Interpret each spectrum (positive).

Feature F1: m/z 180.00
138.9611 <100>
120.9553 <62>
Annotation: Likely inorganic or metal-containing ion. A better scan would help confirm this. Retention 318 s.

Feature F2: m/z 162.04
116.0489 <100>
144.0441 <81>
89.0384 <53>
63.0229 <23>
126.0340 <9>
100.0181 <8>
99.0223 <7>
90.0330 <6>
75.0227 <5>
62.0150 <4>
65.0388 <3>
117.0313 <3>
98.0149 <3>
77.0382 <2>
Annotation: No confident formula. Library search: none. Retention 319 s.

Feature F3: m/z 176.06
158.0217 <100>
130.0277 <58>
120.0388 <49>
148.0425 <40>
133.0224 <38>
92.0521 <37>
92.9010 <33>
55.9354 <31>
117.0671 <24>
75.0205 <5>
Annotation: Likely inorganic or metal-containing ion. A better scan would help confirm this. Retention 319 s.

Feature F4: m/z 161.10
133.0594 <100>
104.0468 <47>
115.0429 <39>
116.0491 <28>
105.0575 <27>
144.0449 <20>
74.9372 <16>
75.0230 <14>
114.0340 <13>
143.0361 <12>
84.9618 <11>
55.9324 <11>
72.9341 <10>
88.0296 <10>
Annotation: Likely inorganic or metal-containing ion. A better scan would help confirm this. Retention 320 s.

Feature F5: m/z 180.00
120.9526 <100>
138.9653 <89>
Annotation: Likely inorganic or metal-containing ion. A better scan would help confirm this. Retention 323 s.

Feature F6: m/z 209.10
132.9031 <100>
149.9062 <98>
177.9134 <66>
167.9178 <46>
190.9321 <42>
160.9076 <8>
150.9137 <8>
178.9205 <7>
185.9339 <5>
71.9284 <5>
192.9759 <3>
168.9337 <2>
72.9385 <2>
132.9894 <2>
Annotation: Likely inorganic or metal-containing ion. Retention 323 s.

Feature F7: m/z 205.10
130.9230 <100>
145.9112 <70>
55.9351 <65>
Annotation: Likely inorganic or metal-containing ion. A better scan would help confirm this. Retention 325 s.

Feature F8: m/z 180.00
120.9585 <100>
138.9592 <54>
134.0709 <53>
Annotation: Likely inorganic or metal-containing ion. A better scan would help confirm this. Retention 326 s.

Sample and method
Mass spectrometer: ABI Sciex 5600 TripleTOF
Run details: run type: standard; material: Blood (serum); chromatography: Reversed phase; ACQUITY UPLC BEH C18 (100 x 2.1mm,1.7um)
Data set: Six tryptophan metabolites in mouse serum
